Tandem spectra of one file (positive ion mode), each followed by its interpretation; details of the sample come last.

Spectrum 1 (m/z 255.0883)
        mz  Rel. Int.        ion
   139.115       11.5
   149.020       11.9
   149.045       11.3  C5H9O5+
   156.086       13.6
   193.049      100.0 C10H9O4+
   210.123        9.2
   237.238        8.7
   238.137        6.0
   253.104       10.4
Assignment: Likely formula C12H14O6 ([M+H]+, ion C12H15O6+). A better scan would help confirm this. Confidence 0.84. RT 2.8 min.
Structure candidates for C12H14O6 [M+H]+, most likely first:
- Bis(2-Hydroxyethyl) terephthalate, O=C(OCCO)c1ccc(C(=O)OCCO)cc1 (0.13)
- 4-[2-(2-hydroxyethoxy)ethoxycarbonyl]benzoic acid, O=C(O)c1ccc(C(=O)OCCOCCO)cc1 (0.05)
- bis(2-hydroxyethyl) benzene-1,2-dicarboxylate, O=C(OCCO)c1ccccc1C(=O)OCCO (0.04)
- bis(1-hydroxyethyl) benzene-1,2-dicarboxylate, CC(O)OC(=O)c1ccccc1C(=O)OC(C)O (0.03)
- other (0.75)

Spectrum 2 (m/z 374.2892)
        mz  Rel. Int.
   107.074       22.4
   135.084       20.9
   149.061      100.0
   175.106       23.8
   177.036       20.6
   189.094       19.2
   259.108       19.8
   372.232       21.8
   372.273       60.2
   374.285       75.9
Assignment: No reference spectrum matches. Candidate ion formulas, none certain: C20H40NO5+ 0.09. RT 3.7 min.

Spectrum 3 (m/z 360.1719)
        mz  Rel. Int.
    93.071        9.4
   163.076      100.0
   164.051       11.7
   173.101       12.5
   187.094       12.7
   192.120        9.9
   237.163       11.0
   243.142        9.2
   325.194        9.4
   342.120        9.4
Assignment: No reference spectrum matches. Candidate ion formulas, none certain: C19H26N3O2S+ 0.14. Low-mass fragments fit 93.071 C7H9+. RT 3.9 min.

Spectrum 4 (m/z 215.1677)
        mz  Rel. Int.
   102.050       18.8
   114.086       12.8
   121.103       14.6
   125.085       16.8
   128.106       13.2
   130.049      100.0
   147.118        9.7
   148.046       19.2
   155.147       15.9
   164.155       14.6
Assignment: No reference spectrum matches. No confident formula. Mass differences fit C2H4O2 to 155.147. RT 4.3 min.

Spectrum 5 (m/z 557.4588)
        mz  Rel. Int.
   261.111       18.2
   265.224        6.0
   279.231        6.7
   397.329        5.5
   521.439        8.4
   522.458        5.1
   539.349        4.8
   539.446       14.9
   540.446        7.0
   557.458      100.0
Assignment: Ion formula probably C36H61O4+. A better scan would help confirm this. RT 5.9 min.

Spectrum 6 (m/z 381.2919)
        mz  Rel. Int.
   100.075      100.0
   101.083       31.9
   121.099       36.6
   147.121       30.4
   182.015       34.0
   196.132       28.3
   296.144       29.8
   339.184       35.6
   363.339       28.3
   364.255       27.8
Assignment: Ion formula probably C21H42NaO4+. Another ion of the same compound would help confirm this. RT 7.8 min.

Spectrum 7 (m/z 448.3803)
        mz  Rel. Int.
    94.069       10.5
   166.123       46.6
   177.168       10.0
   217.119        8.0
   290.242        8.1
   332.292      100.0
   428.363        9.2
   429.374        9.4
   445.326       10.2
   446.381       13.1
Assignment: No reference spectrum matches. Candidate ion formulas, none certain: C28H50NO3+ 0.18. RT 8.4 min.

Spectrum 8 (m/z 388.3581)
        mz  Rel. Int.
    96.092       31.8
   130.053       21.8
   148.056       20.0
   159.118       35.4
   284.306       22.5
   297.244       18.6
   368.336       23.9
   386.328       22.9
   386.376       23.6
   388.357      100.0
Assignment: The ion is C26H46NO+. A better scan would help confirm this. RT 8.6 min.

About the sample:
Organism: Homo sapiens
Mass spectrometer: maXis
Study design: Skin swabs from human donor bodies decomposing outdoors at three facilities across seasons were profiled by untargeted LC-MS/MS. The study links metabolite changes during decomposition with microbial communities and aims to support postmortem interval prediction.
Material: skin swab
Clinical group: deceased
Treatment: decomposition of donor body outdoors
Extract: 80% methanol
Method: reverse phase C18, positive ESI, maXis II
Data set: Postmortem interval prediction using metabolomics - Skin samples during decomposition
